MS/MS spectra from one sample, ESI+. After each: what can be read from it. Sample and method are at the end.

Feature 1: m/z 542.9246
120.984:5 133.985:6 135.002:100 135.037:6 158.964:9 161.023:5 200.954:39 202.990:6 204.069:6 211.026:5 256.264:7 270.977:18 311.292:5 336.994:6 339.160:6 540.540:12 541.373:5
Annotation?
Reads as inorganic or metal-containing ion. This scan alone may not settle the call. Observed at 11.5 min.

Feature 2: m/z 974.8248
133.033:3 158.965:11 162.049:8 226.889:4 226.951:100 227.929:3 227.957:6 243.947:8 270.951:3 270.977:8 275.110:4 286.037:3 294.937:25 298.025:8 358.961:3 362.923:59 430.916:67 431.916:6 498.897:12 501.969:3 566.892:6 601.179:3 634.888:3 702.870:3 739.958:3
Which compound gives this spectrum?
Probably not a sample metabolite as such: salt cluster ion, C14H14O28Na15+. Observed at 11.7 min.

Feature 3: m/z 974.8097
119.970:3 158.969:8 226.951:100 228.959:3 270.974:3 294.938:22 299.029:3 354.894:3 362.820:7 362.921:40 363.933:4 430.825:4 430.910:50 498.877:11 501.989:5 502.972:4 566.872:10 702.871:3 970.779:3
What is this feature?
Tentative composition C63H108NO6+. This scan alone may not settle the call. Some main peaks are unassigned, so the spectrum may be mixed. Observed at 11.7 min.

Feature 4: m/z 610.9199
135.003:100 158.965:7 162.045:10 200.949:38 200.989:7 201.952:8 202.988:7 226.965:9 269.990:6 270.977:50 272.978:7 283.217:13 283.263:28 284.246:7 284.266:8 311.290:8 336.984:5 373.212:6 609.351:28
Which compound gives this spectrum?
Reads as inorganic or metal-containing ion. This scan alone may not settle the call. Observed at 11.8 min.

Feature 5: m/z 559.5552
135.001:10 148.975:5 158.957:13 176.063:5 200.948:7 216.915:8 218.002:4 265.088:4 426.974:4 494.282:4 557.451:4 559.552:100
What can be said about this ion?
Tentative composition C35H72N2NaO+. Another ion of the same compound would help confirm this. Observed at 11.9 min.

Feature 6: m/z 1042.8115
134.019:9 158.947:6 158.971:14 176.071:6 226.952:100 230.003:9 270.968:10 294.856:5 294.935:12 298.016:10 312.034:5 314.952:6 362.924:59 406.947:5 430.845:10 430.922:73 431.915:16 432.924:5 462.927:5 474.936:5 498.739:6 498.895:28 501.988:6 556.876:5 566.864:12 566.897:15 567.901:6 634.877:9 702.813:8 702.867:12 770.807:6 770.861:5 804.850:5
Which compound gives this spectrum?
Tentative composition C64H109NNaO8+. Another ion of the same compound would help confirm this. Some main peaks are unassigned, so the spectrum may be mixed. Observed at 11.9 min.

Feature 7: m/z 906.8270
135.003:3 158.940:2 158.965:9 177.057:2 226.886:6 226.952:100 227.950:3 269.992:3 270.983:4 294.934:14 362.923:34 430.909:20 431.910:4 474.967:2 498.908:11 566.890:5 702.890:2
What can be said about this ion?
Probably not a sample metabolite as such: salt cluster ion, C13H13O26Na14+. Observed at 11.9 min.

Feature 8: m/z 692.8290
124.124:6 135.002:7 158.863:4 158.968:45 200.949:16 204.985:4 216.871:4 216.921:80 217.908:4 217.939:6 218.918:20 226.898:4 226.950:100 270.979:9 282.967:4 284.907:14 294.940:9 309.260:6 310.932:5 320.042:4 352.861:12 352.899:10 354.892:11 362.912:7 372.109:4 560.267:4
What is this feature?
Reads as inorganic or metal-containing ion. Observed at 12.1 min.

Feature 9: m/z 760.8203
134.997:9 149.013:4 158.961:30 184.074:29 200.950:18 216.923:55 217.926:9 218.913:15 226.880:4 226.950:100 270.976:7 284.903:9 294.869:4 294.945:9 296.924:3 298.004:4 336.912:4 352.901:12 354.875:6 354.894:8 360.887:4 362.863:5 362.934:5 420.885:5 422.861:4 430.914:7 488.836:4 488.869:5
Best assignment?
Probably not a sample metabolite as such: salt cluster ion, C10H10O20ClNa12+. Observed at 12.1 min.

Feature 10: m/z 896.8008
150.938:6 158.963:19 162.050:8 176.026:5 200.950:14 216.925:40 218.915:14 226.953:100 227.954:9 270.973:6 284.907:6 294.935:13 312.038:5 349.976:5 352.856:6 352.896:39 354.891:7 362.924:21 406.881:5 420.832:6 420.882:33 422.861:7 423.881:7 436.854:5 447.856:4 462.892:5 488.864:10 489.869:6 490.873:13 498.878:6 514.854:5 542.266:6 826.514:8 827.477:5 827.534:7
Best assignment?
Probably not a sample metabolite as such: salt cluster ion, C12H12O24ClNa14+. Observed at 12.1 min.

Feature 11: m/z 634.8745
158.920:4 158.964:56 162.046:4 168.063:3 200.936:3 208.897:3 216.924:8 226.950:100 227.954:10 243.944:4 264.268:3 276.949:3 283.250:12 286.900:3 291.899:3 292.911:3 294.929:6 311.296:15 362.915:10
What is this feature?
Reads as inorganic or metal-containing ion. Observed at 12.2 min.

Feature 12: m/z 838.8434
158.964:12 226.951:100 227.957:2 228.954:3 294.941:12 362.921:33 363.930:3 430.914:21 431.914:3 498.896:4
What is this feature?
Probably not a sample metabolite as such: salt cluster ion, C12H8O20F6Na11+. Observed at 12.3 min.

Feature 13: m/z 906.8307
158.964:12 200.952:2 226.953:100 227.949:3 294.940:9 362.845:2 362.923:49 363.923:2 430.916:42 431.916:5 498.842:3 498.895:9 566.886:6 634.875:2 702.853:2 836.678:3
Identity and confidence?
Probably not a sample metabolite as such: salt cluster ion, C13H13O26Na14+. This scan alone may not settle the call. Observed at 12.3 min.

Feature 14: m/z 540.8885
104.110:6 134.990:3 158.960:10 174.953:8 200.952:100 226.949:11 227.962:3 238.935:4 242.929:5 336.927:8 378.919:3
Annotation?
Reads as inorganic or metal-containing ion. Observed at 12.3 min.

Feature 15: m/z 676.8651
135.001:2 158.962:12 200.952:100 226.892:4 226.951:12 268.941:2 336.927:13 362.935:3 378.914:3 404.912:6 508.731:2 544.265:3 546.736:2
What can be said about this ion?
Reads as inorganic or metal-containing ion. Observed at 12.3 min.

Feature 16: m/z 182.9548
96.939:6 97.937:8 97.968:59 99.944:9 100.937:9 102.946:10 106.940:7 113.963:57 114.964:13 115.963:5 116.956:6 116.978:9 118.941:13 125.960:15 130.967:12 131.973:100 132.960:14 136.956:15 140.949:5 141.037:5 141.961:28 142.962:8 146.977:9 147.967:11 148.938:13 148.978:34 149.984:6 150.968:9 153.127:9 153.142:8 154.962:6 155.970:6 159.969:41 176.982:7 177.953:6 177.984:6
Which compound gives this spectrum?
Reads as inorganic or metal-containing ion. Observed at 12.7 min.

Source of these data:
Mass spectrometer: maXis
Method: positive mode LC-MS/MS, maXis
Run type: blank
Data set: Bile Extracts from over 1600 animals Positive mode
Keywords: Bile Acids, Animals, Bile Salts
MassIVE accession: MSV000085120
